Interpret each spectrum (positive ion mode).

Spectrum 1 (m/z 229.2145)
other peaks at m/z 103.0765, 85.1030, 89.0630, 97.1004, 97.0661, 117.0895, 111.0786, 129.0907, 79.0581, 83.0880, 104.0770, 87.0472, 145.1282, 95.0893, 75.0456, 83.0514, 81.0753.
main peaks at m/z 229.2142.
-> Composition C14H29O2+; not identified further. Retention 6.8 min.

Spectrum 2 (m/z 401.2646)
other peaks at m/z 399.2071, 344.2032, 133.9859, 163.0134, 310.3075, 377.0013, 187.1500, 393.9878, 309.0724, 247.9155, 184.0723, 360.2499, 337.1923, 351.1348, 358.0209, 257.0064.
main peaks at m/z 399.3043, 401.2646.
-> Composition C23H38NaO4+; not identified further. Another ion of the same compound would help confirm this. Much of the strong signal is not assigned to this ion. Retention 6.7 min.

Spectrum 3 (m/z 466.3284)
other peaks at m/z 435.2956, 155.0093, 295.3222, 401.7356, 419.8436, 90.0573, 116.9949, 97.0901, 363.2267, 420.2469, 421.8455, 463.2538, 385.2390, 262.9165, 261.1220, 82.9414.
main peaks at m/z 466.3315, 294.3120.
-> Composition C23H49NO6P+; not identified further. A better scan would help confirm this. Retention 6.9 min.

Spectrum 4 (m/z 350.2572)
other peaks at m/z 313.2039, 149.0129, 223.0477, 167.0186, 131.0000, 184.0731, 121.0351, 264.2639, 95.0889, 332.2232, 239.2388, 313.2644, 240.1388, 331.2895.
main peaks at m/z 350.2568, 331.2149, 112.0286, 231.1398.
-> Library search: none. No formula scored well. Retention 6.9 min.

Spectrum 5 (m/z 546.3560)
other peaks at m/z 104.1091, 105.1116, 341.3092, 339.2259 [C16H36O5P+], 146.9762, 122.1085, 543.4143, 86.0991, 376.4117, 292.3010 [C20H38N+], 282.0334, 388.6946, 300.6821, 311.1848, 104.0894, 117.0888.
main peaks at m/z 546.3552 [C26H54NNaO7P+ (precursor)], 487.2793 [C23H45NaO7P+ (C3H9N lost)].
-> A weak lead: LPC 18:0, C26H54NO7P, [M+Na]+. A better scan would help confirm this. (p = 0.68). Retention 7.0 min.

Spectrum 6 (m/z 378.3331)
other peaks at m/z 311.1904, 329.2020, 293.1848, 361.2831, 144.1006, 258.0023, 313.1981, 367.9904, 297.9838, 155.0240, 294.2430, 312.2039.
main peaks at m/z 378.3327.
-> Composition C22H45NNaO2+; not identified further. Another ion of the same compound would help confirm this. Retention 7.0 min.

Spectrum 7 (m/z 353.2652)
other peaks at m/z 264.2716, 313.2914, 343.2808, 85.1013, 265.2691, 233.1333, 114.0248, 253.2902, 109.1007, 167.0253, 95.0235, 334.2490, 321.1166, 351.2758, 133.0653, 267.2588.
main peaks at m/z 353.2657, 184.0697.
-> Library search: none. No formula scored well. By mass alone: 85.1013 C6H13+. Retention 6.9 min.

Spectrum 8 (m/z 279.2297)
other peaks at m/z 137.1309 [C10H17+], 151.1460, 261.2178, 177.1242, 111.0795 [C7H11O+], 165.1614, 96.0862, 205.1560, 138.1338, 237.1713, 121.1006 [C9H13+], 133.1002 [C10H13+], 149.1331 [C11H17+].
main peaks at m/z 279.2307 [C18H31O2+ (precursor)], 81.0710 [C6H9+], 95.0878, 109.1023 [C8H13+], 123.1164 [C9H15+].
-> Composition C18H31O2+; not identified further. Class: Fatty Acyls. (p = 1.00). Retention 6.8 min.

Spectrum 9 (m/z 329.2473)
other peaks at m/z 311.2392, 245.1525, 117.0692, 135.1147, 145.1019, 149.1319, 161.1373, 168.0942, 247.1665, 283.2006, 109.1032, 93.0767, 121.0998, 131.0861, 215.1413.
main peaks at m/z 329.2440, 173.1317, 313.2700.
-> Best ion formula, uncertain: C22H33O2+. Retention 7.0 min.

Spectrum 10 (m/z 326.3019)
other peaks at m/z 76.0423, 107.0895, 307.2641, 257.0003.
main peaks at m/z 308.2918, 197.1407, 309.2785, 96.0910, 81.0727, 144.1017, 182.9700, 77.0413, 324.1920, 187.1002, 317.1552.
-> Best ion formula, uncertain: C20H40NO2+. Retention 6.8 min.

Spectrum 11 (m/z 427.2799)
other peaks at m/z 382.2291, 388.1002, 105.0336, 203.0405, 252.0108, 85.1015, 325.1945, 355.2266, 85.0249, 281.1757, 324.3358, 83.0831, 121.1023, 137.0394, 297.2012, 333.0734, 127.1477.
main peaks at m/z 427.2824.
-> Best ion formula, uncertain: C25H40NaO4+. A better scan would help confirm this. Retention 6.8 min.

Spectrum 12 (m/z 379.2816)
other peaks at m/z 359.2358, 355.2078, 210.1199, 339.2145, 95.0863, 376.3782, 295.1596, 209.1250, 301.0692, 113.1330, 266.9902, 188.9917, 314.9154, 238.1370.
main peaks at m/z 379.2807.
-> Best ion formula, uncertain: C23H39O4+. A better scan would help confirm this. Retention 7.0 min.

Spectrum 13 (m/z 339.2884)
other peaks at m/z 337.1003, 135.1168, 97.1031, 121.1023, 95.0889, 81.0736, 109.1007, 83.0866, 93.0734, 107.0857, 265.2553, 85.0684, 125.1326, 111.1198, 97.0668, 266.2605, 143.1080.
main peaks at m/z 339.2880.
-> Composition C21H39O3+; not identified further. A better scan would help confirm this. Retention 7.1 min.

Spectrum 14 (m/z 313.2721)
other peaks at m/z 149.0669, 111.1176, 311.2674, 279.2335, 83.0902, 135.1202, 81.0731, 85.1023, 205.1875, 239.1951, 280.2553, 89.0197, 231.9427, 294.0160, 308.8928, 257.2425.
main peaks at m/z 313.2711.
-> Composition C19H37O3+; not identified further. A better scan would help confirm this. Retention 6.9 min.

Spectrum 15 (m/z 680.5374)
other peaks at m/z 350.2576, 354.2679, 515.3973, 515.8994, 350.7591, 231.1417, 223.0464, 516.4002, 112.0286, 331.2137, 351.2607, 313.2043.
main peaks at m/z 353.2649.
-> Best ion formula, uncertain: C36H76N2O7P+. What was isolated is the M+1 isotope of that ion. Retention 6.9 min.

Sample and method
Source: Homo sapiens
Mass spectrometer: impact
Extract: ethanol-water (9:1)
Method: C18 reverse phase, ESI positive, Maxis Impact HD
Time: day 12
Material: feces
Clinical group: healthy
Title: Malawi Legume Study
Keywords: Stool, metabolomics
